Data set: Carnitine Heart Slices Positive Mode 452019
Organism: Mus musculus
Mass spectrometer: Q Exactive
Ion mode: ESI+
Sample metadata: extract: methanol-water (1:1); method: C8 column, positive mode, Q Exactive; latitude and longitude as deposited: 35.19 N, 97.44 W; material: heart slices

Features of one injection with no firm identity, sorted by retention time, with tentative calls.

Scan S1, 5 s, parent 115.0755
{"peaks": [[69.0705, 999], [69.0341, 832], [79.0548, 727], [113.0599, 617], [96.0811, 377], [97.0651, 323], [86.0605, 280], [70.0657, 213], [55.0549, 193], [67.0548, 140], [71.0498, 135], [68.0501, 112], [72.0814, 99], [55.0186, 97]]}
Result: Neutral losses: H2O to 97.0651, 2 H2O to 79.0548, CH2O2 to 69.0705, C2H6O to 69.0341. Low-mass fragments fit 113.0599 C6H9O2+, 97.0651 C6H9O+, 86.0605 C4H8NO+, 71.0498 C4H7O+, 70.0657 C4H8N+, 69.0705 C5H9+, 69.0341 C4H5O+, 68.0501 C4H6N+, 67.0548 C5H7+, 55.0549 C4H7+, 55.0186 C3H3O+. No formula scored well. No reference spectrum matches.

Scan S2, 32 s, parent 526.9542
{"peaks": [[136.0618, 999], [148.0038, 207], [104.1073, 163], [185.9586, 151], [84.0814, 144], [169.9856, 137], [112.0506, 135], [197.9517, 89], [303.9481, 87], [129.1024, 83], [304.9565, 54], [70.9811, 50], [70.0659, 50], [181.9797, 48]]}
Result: Low-mass fragments fit 129.1024 C6H13N2O+, 112.0506 C4H6N3O+, 104.1073 C5H14NO+, 84.0814 C5H10N+. No formula scored well. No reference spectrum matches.

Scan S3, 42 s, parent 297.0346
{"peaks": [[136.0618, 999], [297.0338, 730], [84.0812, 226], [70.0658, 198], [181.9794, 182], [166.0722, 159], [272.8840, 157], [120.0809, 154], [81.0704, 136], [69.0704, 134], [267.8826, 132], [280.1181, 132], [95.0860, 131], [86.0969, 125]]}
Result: Low-mass fragments fit 95.0860 C7H11+, 86.0969 C5H12N+, 84.0812 C5H10N+, 81.0704 C6H9+, 70.0658 C4H8N+, 69.0704 C5H9+. No formula scored well. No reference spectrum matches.
